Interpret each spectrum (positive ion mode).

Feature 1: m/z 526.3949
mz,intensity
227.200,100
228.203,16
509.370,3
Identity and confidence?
[M+NH4]+ of C26H52O9; probably CCCCCCCCCCCC(=O)OCCOCCOCCOCCOCCOCCOCCO or a near isomer. Confidence 0.73. Retention time: 261 s.
Peak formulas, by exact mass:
227.200 C14H27O2+
Ranked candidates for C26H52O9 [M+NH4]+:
CCCCCCCCCCCC(=O)OCCOCCOCCOCCOCCOCCOCCO, p=0.73
none of these, p=0.27

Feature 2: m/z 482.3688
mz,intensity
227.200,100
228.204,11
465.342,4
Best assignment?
[M+NH4]+ of C24H48O8; probably CCCCCCCCCCCC(=O)OCCOCCOCCOCCOCCOCCO or a near isomer. Confidence 0.77. Retention time: 261 s.
Peak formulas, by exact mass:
227.200 C14H27O2+
Ranked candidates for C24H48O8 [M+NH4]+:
CCCCCCCCCCCC(=O)OCCOCCOCCOCCOCCOCCO, p=0.77
none of these, p=0.23

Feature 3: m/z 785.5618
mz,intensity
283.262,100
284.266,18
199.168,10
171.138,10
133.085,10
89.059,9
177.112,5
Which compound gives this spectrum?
[M+H]+ of C40H80O14; a weak lead is CCCCCCCCCCCCCCCC(=O)OCCOCCOCCOCCOCCOCCOCCOCCOCCOCCOCCOCCO or something close to it. Confidence 0.66. Retention time: 323 s.
Peak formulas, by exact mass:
283.262 C18H35O2+
199.168 C12H23O2+
177.112 C8H17O4+
171.138 C10H19O2+
133.085 C6H13O3+
89.059 C4H9O2+
Ranked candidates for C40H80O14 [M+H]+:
CCCCCCCCCCCCCCCC(=O)OCCOCCOCCOCCOCCOCCOCCOCCOCCOCCOCCOCCO, p=0.66
none of these, p=0.34

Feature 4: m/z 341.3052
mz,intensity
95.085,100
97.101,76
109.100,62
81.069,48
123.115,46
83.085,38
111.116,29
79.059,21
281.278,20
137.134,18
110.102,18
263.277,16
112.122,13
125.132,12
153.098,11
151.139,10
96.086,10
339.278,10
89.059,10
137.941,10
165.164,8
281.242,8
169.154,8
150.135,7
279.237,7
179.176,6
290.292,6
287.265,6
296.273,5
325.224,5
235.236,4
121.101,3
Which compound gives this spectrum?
Tentative composition C21H41O3+. Another ion of the same compound would help confirm this. Confidence 0.70. Retention time: 365 s.
Peak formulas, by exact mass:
165.164 C12H21+
125.132 C9H17+
111.116 C8H15+
109.100 C8H13+
97.101 C7H13+
95.085 C7H11+
83.085 C6H11+

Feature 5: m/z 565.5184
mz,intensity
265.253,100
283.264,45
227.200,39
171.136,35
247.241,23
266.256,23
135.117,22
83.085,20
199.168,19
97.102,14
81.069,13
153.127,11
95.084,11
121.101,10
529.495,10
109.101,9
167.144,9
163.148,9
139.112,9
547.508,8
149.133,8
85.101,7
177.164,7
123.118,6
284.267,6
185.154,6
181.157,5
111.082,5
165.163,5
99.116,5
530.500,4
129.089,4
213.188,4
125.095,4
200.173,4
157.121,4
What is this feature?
Ion formula C36H69O4+; adduct and structure open. Retention time: 400 s.

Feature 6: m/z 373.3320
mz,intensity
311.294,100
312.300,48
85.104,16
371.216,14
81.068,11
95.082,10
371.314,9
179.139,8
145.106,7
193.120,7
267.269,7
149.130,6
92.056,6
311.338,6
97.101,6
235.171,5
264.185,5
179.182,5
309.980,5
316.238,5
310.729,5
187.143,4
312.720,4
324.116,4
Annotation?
By mass alone: 97.101 C7H13+. Ranked ion formulas (unconfirmed): C22H45O4+ (34% of fragment height). Retention time: 419 s.

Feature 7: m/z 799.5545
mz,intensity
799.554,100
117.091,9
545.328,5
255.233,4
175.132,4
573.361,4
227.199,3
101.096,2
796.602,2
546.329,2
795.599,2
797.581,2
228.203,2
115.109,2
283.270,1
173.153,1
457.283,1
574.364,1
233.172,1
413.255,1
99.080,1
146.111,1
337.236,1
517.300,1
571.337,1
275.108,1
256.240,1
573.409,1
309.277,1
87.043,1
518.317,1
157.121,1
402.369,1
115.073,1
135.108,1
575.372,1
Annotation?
By mass alone: 173.153 C10H21O2+, 117.091 C6H13O2+, 101.096 C6H13O+, 99.080 C6H11O+. Retention time: 464 s.

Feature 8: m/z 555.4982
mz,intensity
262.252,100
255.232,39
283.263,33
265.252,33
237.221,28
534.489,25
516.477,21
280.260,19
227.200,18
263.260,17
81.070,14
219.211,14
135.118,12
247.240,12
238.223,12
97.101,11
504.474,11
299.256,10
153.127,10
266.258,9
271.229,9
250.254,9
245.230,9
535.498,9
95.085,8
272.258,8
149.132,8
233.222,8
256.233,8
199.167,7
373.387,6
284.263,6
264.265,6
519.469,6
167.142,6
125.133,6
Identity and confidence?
By mass alone: 153.127 C10H17O+, 149.132 C11H17+, 125.133 C9H17+, 97.101 C7H13+, 95.085 C7H11+, 81.070 C6H9+. Retention time: 473 s.

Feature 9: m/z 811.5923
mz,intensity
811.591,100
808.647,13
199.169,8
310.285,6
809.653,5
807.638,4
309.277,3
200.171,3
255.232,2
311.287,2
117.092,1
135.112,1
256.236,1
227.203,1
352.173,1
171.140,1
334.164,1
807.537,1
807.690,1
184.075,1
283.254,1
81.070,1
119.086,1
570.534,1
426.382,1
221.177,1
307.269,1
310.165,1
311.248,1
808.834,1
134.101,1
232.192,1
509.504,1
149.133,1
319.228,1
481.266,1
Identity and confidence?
By mass alone: 135.112 C5H15N2O2+, 119.086 C9H11+, 81.070 C6H9+. Retention time: 475 s.

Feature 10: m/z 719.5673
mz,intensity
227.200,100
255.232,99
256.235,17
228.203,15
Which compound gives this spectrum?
Ranked ion formulas (unconfirmed): C40H79O10+ (67% of fragment height); C39H80N2O7P+ (71% of fragment height). Retention time: 476 s.

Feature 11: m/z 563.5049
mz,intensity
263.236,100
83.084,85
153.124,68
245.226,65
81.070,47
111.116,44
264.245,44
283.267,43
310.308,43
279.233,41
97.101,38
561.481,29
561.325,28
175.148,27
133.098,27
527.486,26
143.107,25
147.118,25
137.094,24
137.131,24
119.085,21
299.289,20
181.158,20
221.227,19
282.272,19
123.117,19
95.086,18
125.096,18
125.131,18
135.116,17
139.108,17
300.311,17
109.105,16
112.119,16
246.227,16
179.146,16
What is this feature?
By mass alone: 135.116 C10H15+, 125.096 C8H13O+, 123.117 C9H15+, 119.085 C9H11+, 97.101 C7H13+. Retention time: 486 s.

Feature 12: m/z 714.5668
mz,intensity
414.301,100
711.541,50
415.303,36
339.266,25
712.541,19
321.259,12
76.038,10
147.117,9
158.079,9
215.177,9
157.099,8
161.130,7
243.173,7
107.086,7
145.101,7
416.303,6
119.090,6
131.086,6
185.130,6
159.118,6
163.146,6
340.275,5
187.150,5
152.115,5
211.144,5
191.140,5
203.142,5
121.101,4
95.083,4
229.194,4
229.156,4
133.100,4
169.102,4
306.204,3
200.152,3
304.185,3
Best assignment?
Ion formula C44H76NO6+; adduct and structure open. Retention time: 502 s.

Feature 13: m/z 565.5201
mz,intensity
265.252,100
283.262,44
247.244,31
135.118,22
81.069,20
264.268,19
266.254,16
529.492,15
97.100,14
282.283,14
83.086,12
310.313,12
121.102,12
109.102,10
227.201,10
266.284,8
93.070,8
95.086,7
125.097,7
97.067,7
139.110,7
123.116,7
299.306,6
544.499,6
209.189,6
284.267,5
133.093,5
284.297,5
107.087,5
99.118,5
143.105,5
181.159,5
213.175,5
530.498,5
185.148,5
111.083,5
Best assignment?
Tentative composition C36H69O4+. Another ion of the same compound would help confirm this. Retention time: 503 s.

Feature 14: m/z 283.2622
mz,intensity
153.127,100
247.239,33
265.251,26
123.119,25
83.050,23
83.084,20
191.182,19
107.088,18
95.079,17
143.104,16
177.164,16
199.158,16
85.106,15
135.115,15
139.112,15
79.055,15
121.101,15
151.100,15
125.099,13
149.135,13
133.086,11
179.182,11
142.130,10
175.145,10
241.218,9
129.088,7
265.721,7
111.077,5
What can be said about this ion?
Ion formula C18H35O2+; adduct and structure open. Possibly formed in the source. Retention time: 504 s.

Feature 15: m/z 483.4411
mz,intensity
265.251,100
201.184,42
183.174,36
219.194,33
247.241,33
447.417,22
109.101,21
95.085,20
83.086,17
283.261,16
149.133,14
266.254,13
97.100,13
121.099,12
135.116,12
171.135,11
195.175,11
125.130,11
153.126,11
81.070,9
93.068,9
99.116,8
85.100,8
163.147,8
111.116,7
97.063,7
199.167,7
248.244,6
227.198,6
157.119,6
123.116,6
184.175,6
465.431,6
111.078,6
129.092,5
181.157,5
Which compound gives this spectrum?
[M+H]+ of C30H58O4; a weak lead is 12-dodecanoyloxyoctadecanoic acid, CCCCCCCCCCCC(=O)OC(CCCCCC)CCCCCCCCCCC(=O)O or something close to it. Likely class: Fatty Acyls. Confidence 0.52. Retention time: 518 s.
Peak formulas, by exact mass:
465.431 C30H57O3+ loss of H2O
447.417 C30H55O2+ loss of 2 H2O
265.251 C18H33O+
247.241 C18H31+
201.184 C12H25O2+
183.174 C12H23O+
153.126 C10H17O+
135.116 C10H15+
123.116 C9H15+
111.116 C8H15+
109.101 C8H13+
99.116 C7H15+
97.100 C7H13+
95.085 C7H11+
83.086 C6H11+
81.070 C6H9+
Ranked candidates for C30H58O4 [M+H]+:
FAHFA 30:0, CCCCCCCCCCCC(=O)OC(CCCCCCCCC)CCCCCCCC(=O)O, p=0.10
12-dodecanoyloxyoctadecanoic acid, CCCCCCCCCCCC(=O)OC(CCCCCC)CCCCCCCCCCC(=O)O, p=0.10
10-dodecanoyloxyoctadecanoic acid, CCCCCCCCCCCC(=O)OC(CCCCCCCC)CCCCCCCCC(=O)O, p=0.04
none of these, p=0.76

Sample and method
Organism: Homo sapiens
Acquired on: maXis
Study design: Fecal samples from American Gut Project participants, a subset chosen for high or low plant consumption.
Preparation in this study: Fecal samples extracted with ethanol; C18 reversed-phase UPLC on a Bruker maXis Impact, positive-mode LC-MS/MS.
This injection: material: feces; method: C18 RP-UPLC, Bruker maXis Impact, positive mode; extract: ethanol
Dataset: AGP high/low plant consumption subset
Tags: fecal, human
MassIVE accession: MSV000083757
